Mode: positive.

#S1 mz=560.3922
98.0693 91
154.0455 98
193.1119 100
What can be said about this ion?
Best ion formula, uncertain: C33H54NO6+. A better scan would help confirm this. RT = 89 s

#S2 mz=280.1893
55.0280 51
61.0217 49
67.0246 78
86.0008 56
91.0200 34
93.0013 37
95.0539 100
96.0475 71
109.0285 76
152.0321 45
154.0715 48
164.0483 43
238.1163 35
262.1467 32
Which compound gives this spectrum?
Composition C16H26NO3+; not identified further. A better scan would help confirm this. Much of the strong signal is not assigned to this ion. RT = 93 s

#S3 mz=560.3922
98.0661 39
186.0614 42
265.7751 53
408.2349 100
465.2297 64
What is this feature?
Best ion formula, uncertain: C33H54NO6+. A better scan would help confirm this. RT = 89 s

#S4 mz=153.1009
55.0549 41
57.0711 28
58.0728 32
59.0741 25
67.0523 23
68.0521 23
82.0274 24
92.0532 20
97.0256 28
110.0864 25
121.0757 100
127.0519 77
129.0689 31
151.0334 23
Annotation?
Best ion formula, uncertain: C8H13N2O+. A better scan would help confirm this. RT = 106 s

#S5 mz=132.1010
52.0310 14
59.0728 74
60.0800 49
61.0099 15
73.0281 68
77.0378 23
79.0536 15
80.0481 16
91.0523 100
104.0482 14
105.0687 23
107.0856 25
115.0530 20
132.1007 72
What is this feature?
Ion C6H14NO2+, likely [M+H]+ of C6H13NO2; structure open. RT = 100 s

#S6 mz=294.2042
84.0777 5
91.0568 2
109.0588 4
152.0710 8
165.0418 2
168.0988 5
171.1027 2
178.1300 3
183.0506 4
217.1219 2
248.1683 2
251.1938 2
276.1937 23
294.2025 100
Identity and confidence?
Best ion formula, uncertain: C17H28NO3+. A better scan would help confirm this. (p = 0.80). RT = 103 s.
Annotated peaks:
- 294.2025: C17H28NO3+ (precursor)
- 276.1937: C17H26NO2+
- 217.1219: C14H17O2+
- 171.1027: C9H15O3+
- 152.0710: C8H10NO2+

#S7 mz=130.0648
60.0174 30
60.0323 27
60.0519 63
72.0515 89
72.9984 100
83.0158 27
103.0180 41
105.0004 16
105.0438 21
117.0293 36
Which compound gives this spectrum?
Composition C9H8N+; not identified further. A better scan would help confirm this. RT = 91 s

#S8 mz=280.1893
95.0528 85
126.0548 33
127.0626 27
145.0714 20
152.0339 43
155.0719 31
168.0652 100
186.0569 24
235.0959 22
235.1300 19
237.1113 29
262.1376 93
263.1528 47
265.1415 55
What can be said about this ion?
Best ion formula, uncertain: C16H26NO3+. A better scan would help confirm this. RT = 93 s

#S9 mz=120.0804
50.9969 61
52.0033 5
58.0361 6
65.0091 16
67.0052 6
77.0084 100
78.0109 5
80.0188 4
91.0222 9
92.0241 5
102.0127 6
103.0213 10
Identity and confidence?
Best ion formula, uncertain: C8H10N+. A better scan would help confirm this. Much of the strong signal is not assigned to this ion. RT = 90 s

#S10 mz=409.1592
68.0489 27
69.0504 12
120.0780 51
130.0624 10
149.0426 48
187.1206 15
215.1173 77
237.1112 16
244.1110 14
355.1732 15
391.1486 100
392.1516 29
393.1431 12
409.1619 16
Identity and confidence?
Best ion formula, uncertain: C22H26NaO6+. A better scan would help confirm this. (p = 0.71). RT = 109 s.
Annotated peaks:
- 409.1619: C22H26NaO6+ (precursor)
- 391.1486: C22H24NaO5+
- 149.0426: C5H9O5+

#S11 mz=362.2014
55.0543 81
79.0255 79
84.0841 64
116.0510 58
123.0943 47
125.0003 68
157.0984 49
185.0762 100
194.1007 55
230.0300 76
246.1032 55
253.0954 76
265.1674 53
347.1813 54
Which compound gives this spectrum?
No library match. Formula: undetermined. Low-mass fragments fit 55.0543 C4H7+. RT = 106 s

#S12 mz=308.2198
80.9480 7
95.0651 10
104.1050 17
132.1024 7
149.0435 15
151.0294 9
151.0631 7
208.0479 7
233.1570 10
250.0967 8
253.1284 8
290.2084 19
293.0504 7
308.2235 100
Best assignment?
Composition C18H30NO3+; not identified further. A better scan would help confirm this. RT = 96 s

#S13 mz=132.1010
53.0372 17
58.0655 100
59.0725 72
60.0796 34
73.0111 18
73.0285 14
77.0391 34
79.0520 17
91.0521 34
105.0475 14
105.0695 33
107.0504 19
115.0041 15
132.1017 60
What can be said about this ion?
Ion C6H14NO2+, likely [M+H]+ of C6H13NO2; structure open. RT = 105 s

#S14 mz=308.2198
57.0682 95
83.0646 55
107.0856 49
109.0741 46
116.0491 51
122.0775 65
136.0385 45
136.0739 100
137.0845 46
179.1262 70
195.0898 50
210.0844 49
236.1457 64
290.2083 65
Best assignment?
Best ion formula, uncertain: C18H30NO3+. Much of the strong signal is not assigned to this ion. RT = 96 s

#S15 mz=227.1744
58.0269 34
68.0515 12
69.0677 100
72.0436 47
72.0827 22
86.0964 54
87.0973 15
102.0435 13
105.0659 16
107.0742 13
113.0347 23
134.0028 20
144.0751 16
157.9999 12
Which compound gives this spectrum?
Best ion formula, uncertain: C12H23N2O2+. Much of the strong signal is not assigned to this ion. RT = 87 s

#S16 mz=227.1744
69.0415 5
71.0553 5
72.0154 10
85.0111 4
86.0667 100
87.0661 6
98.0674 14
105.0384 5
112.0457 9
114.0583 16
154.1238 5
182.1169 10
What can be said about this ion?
Best ion formula, uncertain: C12H23N2O2+. A better scan would help confirm this. Much of the strong signal is not assigned to this ion. RT = 88 s

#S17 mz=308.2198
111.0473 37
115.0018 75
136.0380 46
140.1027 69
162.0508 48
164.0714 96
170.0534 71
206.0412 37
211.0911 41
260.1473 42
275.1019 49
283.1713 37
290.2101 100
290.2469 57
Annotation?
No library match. Formula: undetermined. Neutral losses: H2O to 290.2101. RT = 96 s

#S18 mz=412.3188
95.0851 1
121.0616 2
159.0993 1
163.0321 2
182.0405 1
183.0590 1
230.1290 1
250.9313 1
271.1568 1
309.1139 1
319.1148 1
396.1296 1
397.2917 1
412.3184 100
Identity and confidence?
Best ion formula, uncertain: C27H42NO2+. A better scan would help confirm this. RT = 103 s

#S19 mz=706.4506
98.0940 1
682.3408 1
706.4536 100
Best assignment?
Best ion formula, uncertain: C39H64NO10+. A better scan would help confirm this. RT = 87 s

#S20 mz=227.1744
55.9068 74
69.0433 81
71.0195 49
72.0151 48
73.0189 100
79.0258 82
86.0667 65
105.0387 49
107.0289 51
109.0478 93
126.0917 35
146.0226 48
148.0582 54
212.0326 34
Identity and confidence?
Composition C12H23N2O2+; not identified further. A better scan would help confirm this. Much of the strong signal is not assigned to this ion. RT = 88 s

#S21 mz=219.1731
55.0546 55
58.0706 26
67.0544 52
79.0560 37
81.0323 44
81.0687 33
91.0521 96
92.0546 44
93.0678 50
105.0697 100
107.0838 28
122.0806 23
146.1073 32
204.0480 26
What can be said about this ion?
Composition C15H23O+; not identified further. Much of the strong signal is not assigned to this ion. RT = 107 s

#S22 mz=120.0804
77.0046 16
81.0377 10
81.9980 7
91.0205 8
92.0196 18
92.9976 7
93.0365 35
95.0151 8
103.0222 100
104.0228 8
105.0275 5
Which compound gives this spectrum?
Best ion formula, uncertain: C8H10N+. RT = 90 s

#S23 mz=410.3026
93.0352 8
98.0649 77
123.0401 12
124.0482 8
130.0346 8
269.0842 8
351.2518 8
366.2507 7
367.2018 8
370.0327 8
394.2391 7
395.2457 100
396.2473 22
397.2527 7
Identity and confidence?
Best ion formula, uncertain: C27H40NO2+. A better scan would help confirm this. RT = 91 s

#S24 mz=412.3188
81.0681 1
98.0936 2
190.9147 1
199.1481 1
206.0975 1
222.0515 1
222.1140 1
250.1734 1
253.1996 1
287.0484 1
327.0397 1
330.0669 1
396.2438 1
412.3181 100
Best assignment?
Composition C27H42NO2+; not identified further. A better scan would help confirm this. RT = 97 s

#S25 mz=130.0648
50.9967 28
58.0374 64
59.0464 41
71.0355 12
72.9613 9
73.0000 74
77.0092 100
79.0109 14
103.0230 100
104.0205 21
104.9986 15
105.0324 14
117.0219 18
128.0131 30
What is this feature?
Composition C9H8N+; not identified further. A better scan would help confirm this. Much of the strong signal is not assigned to this ion. RT = 91 s

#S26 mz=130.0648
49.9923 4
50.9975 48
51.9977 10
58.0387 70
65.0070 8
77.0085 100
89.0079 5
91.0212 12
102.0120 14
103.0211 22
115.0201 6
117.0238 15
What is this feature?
Composition C9H8N+; not identified further. A better scan would help confirm this. Much of the strong signal is not assigned to this ion. RT = 91 s

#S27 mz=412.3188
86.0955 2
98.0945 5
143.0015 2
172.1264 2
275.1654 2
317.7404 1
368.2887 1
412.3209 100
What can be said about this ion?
Composition C27H42NO2+; not identified further. A better scan would help confirm this. (p = 0.90). RT = 101 s.
Annotated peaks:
- 412.3209: C27H42NO2+ (precursor)
- 98.0945: C6H12N+
- 86.0955: C5H12N+

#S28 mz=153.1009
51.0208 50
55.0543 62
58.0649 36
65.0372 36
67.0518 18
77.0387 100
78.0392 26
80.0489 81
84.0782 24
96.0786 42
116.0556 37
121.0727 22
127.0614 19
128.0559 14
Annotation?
Best ion formula, uncertain: C8H13N2O+. (p = 0.64). RT = 106 s.
Annotated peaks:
- 80.0489: C5H6N+
- 77.0387: C6H5+
- 65.0372: C5H5+
- 58.0649: C3H8N+
- 55.0543: C4H7+
Candidates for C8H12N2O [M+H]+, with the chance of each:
- 3-hydroxyquinuclidine-3-carbonitrile, N#CC1(O)CN2CCC1CC2: 0.17
- other: 0.83

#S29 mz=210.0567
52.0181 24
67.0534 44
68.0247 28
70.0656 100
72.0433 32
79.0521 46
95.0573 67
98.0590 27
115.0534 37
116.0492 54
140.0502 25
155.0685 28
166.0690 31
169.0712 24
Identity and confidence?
Best ion formula, uncertain: C10H12NO2S+. A better scan would help confirm this. RT = 98 s

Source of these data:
Organism: Antarctic bacteria
Instrument: Agilent QTOF
Treatment: sodium nitroprusside (SNP)
Study: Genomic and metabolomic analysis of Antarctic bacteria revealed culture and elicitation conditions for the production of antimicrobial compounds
